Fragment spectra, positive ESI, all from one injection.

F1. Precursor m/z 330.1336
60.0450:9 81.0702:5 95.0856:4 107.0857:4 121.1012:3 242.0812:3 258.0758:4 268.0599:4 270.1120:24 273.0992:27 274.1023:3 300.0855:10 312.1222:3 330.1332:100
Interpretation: By mass alone: 107.0857 C8H11+, 95.0856 C7H11+, 81.0702 C6H9+. Formula: undetermined. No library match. RT 242 s.

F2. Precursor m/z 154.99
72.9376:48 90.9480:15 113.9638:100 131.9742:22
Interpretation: Likely inorganic or metal-containing ion. RT 240 s.

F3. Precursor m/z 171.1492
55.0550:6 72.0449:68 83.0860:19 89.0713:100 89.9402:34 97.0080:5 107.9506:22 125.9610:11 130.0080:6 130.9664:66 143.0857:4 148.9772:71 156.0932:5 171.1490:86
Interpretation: By mass alone: 89.0713 C3H9N2O+, 83.0860 C6H11+, 72.0449 C3H6NO+. Formula: undetermined. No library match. RT 241 s.

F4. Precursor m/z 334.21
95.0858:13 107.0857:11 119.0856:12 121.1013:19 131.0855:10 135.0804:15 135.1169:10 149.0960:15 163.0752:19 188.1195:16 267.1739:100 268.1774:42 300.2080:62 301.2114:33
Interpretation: Tentative composition C20H29O4+. What was isolated is the M+1 isotope of that ion. RT 241 s.

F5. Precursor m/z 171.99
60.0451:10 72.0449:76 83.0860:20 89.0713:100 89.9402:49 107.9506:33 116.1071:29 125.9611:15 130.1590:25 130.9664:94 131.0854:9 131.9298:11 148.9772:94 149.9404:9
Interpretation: Likely inorganic or metal-containing ion. RT 242 s.

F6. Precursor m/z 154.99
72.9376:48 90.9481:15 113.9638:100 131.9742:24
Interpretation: Likely inorganic or metal-containing ion. RT 243 s.

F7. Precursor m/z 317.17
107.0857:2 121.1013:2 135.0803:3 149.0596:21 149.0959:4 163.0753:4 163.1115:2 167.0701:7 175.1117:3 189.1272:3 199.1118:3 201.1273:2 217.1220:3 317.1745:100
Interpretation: By mass alone: 149.0959 C10H13O+, 135.0803 C9H11O+, 107.0857 C8H11+. Formula: undetermined. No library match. RT 240 s.

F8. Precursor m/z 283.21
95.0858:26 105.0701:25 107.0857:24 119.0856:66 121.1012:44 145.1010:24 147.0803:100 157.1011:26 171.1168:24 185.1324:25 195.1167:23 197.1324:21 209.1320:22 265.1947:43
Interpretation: By mass alone: 107.0857 C8H11+, 95.0858 C7H11+. Formula: undetermined. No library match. RT 242 s.

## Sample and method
Organism: Euphorbiaceae
Mass spectrometer: Q-Exactive Plus
Preparation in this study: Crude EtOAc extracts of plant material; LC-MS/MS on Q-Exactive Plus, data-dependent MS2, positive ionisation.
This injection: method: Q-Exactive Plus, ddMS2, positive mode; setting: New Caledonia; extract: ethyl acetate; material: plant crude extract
Data set: New Caledonian Euphorbiaceae part2
